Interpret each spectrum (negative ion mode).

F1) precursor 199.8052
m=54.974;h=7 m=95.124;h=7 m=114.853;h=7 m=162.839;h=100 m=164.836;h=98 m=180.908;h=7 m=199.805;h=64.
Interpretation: Reads as inorganic or metal-containing ion. It comes off at 455 s. Energy setting: 77.

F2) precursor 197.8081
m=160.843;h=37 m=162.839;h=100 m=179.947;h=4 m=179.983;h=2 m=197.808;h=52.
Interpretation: Reads as inorganic or metal-containing ion. It comes off at 456 s. Energy setting: 77.

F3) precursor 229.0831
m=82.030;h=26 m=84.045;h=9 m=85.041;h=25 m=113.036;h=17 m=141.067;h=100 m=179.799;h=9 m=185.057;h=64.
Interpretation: [M-H]- of C9H14N2O5; probably CC(O)C(NC(=O)C1CCC(=O)N1)C(=O)O or a near isomer. It comes off at 456 s. Energy setting: 77.
Ranked candidates for C9H14N2O5 [M-H]-: CC(O)C(NC(=O)C1CCC(=O)N1)C(=O)O: 72%; none of these: 28%
Peak assignments: 185.057 C7H9N2O4- (loss of C2H4O); 141.067 C6H9N2O2- (loss of C3H4O3); 113.036 C4H5N2O2-; 85.041 C3H5N2O-; 84.045 C4H6NO-; 82.030 C4H4NO-

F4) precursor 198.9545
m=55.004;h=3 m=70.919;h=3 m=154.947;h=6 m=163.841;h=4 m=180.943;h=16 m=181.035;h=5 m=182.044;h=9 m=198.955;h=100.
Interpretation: Reads as inorganic or metal-containing ion. It comes off at 456 s. Energy setting: 77.

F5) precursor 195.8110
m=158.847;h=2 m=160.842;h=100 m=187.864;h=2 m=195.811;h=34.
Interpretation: Reads as inorganic or metal-containing ion. It comes off at 456 s. Energy setting: 77.

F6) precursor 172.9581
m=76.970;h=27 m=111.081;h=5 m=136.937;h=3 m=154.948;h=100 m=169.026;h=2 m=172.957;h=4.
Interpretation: Reads as inorganic or metal-containing ion. A better scan would help confirm this. The spectrum may be mixed. It comes off at 456 s. Energy setting: 77.

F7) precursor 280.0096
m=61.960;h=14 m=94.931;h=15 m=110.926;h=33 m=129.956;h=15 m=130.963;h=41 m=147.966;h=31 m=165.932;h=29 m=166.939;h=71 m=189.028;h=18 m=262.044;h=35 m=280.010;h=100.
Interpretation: Reads as inorganic or metal-containing ion. It comes off at 456 s. Energy setting: 77.

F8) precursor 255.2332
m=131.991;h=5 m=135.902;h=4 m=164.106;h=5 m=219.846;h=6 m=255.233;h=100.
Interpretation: The ion is C16H31O2-. It comes off at 456 s. Energy setting: 77.

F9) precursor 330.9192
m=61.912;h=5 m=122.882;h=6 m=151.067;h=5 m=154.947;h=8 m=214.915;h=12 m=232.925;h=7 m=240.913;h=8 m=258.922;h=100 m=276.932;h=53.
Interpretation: Reads as inorganic or metal-containing ion. It comes off at 457 s. Energy setting: 77.

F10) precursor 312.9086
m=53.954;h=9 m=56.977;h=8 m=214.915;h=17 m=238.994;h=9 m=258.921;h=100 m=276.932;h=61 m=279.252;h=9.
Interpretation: Reads as silver adduct ion (AgC8H4N3O2S-). It comes off at 457 s. Energy setting: 77.

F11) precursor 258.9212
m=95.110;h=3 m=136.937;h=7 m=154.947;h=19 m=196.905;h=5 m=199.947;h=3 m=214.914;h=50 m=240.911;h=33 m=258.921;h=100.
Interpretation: Reads as inorganic or metal-containing ion. It comes off at 457 s. Energy setting: 77.

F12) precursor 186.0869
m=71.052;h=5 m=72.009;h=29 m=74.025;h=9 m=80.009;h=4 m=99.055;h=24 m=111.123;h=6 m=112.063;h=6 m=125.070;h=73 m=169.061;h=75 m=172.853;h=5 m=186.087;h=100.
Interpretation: Mass differences fit NH3 to 169.061. It comes off at 457 s. Energy setting: 77.

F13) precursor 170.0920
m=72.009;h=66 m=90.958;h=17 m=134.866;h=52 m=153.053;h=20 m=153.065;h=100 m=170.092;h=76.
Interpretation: Mass differences fit NH3 to 153.065. It comes off at 458 s. Energy setting: 77.

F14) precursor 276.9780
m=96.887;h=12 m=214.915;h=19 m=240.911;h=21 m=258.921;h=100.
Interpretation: Reads as inorganic or metal-containing ion. The spectrum may be mixed. It comes off at 458 s. Energy setting: 77.

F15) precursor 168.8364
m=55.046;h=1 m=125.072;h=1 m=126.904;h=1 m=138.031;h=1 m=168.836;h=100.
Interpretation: Reads as inorganic or metal-containing ion. A better scan would help confirm this. It comes off at 458 s. Energy setting: 77.

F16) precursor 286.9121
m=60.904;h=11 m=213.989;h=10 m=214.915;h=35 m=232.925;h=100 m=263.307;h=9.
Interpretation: Reads as inorganic or metal-containing ion. It comes off at 458 s. Energy setting: 77.

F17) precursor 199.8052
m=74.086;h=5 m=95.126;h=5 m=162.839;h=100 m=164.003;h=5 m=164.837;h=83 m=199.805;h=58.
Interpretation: Reads as inorganic or metal-containing ion. It comes off at 459 s. Energy setting: 77.

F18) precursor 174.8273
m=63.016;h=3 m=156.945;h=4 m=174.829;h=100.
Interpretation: Reads as inorganic or metal-containing ion. A better scan would help confirm this. It comes off at 459 s. Energy setting: 77.

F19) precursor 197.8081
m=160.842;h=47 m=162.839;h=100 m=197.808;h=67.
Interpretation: Reads as inorganic or metal-containing ion. A better scan would help confirm this. It comes off at 459 s. Energy setting: 77.

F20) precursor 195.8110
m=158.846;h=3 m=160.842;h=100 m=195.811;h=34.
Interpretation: Reads as inorganic or metal-containing ion. A better scan would help confirm this. It comes off at 459 s. Energy setting: 77.

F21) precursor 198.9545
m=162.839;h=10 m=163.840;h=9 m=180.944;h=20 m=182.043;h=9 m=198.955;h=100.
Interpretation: Reads as inorganic or metal-containing ion. It comes off at 459 s. Energy setting: 77.

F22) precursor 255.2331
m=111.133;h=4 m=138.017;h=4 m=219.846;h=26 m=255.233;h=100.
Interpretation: Best ion formula, uncertain: C16H31O2-. It comes off at 460 s. Energy setting: 77.

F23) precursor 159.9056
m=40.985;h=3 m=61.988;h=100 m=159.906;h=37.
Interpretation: Reads as inorganic or metal-containing ion. A better scan would help confirm this. It comes off at 460 s. Energy setting: 77.

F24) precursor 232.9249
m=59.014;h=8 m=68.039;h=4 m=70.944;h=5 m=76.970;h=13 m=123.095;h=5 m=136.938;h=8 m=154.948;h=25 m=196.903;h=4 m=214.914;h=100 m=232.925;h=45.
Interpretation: Reads as inorganic or metal-containing ion. It comes off at 460 s. Energy setting: 77.

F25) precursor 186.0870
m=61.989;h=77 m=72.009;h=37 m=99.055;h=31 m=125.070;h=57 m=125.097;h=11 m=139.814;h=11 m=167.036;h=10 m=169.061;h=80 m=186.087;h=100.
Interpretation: Mass differences fit NH3 to 169.061. It comes off at 461 s. Energy setting: 77.

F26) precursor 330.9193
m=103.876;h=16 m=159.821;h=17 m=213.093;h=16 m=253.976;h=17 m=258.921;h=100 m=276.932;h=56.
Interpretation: Reads as inorganic or metal-containing ion. It comes off at 461 s. Energy setting: 77.

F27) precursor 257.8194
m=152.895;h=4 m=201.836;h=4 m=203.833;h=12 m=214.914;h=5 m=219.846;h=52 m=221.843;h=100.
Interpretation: Reads as inorganic or metal-containing ion. It comes off at 461 s. Energy setting: 77.

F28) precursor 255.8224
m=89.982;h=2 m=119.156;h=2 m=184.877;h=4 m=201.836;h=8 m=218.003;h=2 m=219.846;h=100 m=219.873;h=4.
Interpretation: Reads as inorganic or metal-containing ion. It comes off at 461 s. Energy setting: 77.

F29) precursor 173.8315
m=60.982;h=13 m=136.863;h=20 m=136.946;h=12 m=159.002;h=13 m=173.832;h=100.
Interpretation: Reads as inorganic or metal-containing ion. It comes off at 461 s. Energy setting: 77.

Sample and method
Organism: Escherichia coli
Mass spectrometer: Thermo Orbitrap Exploris 240
Dose: 4x MIC
Material: bacterial cell pellet
Time: 0 h
Strain: clinical isolate
Title: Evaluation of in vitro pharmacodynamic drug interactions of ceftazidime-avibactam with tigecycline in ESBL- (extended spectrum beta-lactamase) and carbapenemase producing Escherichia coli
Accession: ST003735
